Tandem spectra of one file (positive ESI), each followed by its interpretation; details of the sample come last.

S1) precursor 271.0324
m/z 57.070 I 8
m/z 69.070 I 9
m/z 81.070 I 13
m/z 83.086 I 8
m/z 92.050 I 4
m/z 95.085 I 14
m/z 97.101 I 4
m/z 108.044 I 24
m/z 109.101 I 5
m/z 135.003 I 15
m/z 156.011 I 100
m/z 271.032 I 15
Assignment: Fragments with one fitting formula: 108.044 C6H6NO+, 69.070 C5H9+, 57.070 C4H9+. No formula scored well. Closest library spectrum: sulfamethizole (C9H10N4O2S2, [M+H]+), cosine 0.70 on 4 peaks; too weak to name it. It comes off at 3.5 min.

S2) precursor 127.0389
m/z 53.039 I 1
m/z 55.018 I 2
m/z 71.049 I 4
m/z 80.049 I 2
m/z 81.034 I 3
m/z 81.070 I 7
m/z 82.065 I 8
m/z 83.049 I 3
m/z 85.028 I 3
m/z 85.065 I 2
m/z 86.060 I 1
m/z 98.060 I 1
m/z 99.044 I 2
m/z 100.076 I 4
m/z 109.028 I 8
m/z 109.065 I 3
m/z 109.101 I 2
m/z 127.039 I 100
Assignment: The ion is C6H7O3+. It comes off at 3.6 min.

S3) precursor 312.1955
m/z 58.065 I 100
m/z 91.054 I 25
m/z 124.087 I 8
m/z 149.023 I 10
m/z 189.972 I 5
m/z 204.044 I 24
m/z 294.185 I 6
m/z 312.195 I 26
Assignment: Likely formula C20H25NO2 ([M+H]+, ion C20H26NO2+). (p = 0.85). It comes off at 3.7 min.
Assigned peaks: 58.065: C3H8N+; 91.054: C7H7+; 294.185: C20H24NO+ (H2O lost); 312.195: C20H26NO2+ precursor

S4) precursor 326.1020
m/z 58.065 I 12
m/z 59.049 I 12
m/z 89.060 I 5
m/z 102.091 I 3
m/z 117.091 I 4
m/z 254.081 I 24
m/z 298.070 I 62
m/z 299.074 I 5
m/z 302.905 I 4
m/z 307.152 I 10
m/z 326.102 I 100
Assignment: Likely formula C18H15NO5 ([M+H]+, ion C18H16NO5+). (p = 0.77). It comes off at 3.7 min.
Assigned peaks: 58.065: C3H8N+; 59.049: C3H7O+; 254.081: C15H12NO3+ (C3H4O2 lost); 298.070: C16H12NO5+ (C2H4 lost); 326.102: C18H16NO5+ precursor

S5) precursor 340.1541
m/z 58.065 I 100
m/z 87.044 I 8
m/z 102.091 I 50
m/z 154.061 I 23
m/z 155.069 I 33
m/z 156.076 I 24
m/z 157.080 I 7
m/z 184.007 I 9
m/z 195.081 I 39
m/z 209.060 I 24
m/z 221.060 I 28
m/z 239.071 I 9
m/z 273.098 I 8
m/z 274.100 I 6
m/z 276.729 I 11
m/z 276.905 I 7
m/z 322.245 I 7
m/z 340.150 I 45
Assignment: Tentative composition C20H22NO4+. (p = 0.81). It comes off at 3.8 min.
Assigned peaks: 58.065: C3H8N+; 87.044: C4H7O2+; 102.091: C5H12NO+; 195.081: C14H11O+; 209.060: C14H9O2+; 221.060: C15H9O2+; 239.071: C15H11O3+

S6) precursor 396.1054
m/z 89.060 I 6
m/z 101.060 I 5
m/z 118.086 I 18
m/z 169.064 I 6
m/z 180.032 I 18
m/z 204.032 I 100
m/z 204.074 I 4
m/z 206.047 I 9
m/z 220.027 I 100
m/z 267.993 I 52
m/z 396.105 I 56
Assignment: Tentative composition C19H19NNaO7+. This ion alone may not settle the call. It comes off at 4.3 min.

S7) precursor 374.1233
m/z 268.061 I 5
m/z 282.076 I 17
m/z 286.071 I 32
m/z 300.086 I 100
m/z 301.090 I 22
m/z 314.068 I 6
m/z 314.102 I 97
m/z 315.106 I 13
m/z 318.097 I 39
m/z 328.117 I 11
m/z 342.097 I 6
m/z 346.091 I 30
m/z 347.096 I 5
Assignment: Likely formula C19H19NO7 ([M+H]+, ion C19H20NO7+). (p = 0.72). It comes off at 4.3 min.
Assigned peaks: 268.061: C15H10NO4+; 282.076: C16H12NO4+ (C3H8O3 lost); 286.071: C15H12NO5+ (C4H8O2 lost); 300.086: C16H14NO5+ (C3H6O2 lost); 314.102: C17H16NO5+ (C2H4O2 lost); 318.097: C16H16NO6+ (C3H4O lost); 328.117: C18H18NO5+ (CH2O2 lost); 342.097: C18H16NO6+ (CH4O lost); 346.091: C17H16NO7+ (C2H4 lost)

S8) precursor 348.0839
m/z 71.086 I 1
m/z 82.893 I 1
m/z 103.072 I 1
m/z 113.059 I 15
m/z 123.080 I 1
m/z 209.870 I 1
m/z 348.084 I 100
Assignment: Fragments with one fitting formula: 71.086 C5H11+. Candidate ion formulas, none certain: C13H19NO8P+ (65% of fragment height). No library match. It comes off at 4.4 min.

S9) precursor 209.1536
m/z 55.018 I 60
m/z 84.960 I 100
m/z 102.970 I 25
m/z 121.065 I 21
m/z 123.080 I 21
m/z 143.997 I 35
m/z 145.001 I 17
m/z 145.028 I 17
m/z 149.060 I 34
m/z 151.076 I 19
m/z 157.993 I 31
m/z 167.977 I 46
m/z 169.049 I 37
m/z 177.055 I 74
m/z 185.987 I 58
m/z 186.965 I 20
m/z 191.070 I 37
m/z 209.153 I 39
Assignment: Likely formula C13H20O2 ([M+H]+, ion C13H21O2+). Much of the strong signal is not assigned to this ion. It comes off at 5.0 min.

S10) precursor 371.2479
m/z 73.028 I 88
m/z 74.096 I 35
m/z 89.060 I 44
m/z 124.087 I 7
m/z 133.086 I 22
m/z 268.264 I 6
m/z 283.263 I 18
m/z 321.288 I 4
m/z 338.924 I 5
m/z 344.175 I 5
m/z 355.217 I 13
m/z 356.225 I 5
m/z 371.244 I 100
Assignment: Fragments with one fitting formula: 133.086 C6H13O3+, 124.087 C6H10N3+, 89.060 C4H9O2+, 74.096 C4H12N+, 73.028 C3H5O2+. No formula scored well. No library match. It comes off at 5.3 min.

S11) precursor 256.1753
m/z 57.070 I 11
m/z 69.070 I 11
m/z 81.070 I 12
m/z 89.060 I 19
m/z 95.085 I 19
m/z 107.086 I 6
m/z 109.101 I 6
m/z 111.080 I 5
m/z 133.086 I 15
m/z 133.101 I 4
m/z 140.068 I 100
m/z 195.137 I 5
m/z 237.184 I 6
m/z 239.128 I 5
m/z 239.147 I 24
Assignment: Likely formula C10H22O6 ([M+NH4]+, ion C10H26NO6+). It comes off at 5.3 min.

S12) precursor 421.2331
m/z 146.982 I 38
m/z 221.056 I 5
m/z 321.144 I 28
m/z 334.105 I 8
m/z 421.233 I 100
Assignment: [M+Na]+ of C18H39O7P; probably Tri(butoxyethyl)phosphate, CCCCOCCOP(=O)(OCCOCCCC)OCCOCCCC or a near isomer. Class: Organic phosphoric acids and derivatives. (p = 0.84). It comes off at 5.4 min.
Assigned peaks: 146.982: C2H5NaO4P+; 221.056: C6H15NaO5P+; 321.144: C12H27NaO6P+; 421.233: C18H39NaO7P+ precursor
Chance of each structure for C18H39O7P [M+Na]+: Tri(butoxyethyl)phosphate, CCCCOCCOP(=O)(OCCOCCCC)OCCOCCCC: 0.45; tris[2-(2-methylpropoxy)ethyl] phosphate, CC(C)COCCOP(=O)(OCCOCC(C)C)OCCOCC(C)C: 0.04; not listed: 0.51

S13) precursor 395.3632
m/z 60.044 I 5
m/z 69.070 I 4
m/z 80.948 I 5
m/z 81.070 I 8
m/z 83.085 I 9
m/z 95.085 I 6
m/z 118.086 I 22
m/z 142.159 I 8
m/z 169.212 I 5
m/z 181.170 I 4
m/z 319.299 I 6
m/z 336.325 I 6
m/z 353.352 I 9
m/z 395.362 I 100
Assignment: Tentative composition C24H47N2O2+. (p = 0.81). It comes off at 5.9 min.
Assigned peaks: 60.044: C2H6NO+; 69.070: C5H9+; 81.070: C6H9+; 83.085: C6H11+; 95.085: C7H11+; 118.086: C5H12NO2+; 142.159: C9H20N+; 181.170: C11H21N2+; 319.299: C22H39O+ (C2H8N2O lost); 336.325: C22H42NO+ (C2H5NO lost); 353.352: C22H45N2O+ (C2H2O lost); 395.362: C24H47N2O2+ precursor

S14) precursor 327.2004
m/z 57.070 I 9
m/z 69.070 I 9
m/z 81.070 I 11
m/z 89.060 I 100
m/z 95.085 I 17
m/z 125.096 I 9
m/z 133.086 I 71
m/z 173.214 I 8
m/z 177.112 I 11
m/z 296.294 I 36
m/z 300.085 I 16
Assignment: Likely heptaethylene glycol, OCCOCCOCCOCCOCCOCCOCCO (C14H30O8, [M+H]+). (p = 0.81). It comes off at 6.5 min.
Assigned peaks: 57.070: C4H9+; 69.070: C5H9+; 81.070: C6H9+; 89.060: C4H9O2+; 95.085: C7H11+; 125.096: C8H13O+; 133.086: C6H13O3+; 177.112: C8H17O4+
Chance of each structure for C14H30O8 [M+H]+: heptaethylene glycol, OCCOCCOCCOCCOCCOCCOCCO: 0.81; not listed: 0.19

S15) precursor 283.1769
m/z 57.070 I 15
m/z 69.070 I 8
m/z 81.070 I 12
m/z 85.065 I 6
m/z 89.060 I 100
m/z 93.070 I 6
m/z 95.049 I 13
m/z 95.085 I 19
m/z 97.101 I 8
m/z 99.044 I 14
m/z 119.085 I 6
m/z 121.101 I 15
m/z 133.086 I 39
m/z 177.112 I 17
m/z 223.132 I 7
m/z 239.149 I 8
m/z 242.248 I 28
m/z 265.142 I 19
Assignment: Fragments with one fitting formula: 121.101 C9H13+, 119.085 C9H11+, 97.101 C7H13+, 95.085 C7H11+, 95.049 C6H7O+, 93.070 C7H9+, 89.060 C4H9O2+, 85.065 C5H9O+, 81.070 C6H9+, 69.070 C5H9+, 57.070 C4H9+. Candidate ion formulas, none certain: C13H23N4O3+ (88% of fragment height). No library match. It comes off at 7.3 min.

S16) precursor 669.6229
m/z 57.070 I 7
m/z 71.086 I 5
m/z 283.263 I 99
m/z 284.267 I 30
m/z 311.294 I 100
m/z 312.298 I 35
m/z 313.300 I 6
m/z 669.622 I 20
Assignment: Tentative composition C41H82NO5+. It comes off at 9.4 min.

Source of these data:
MS platform: Q Exactive
Study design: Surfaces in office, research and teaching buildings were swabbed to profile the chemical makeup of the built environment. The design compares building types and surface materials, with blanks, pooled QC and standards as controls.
Sample: run type: standard; method: C18 positive ESI Q Exactive Plus
Project: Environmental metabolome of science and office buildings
Keywords: built environment
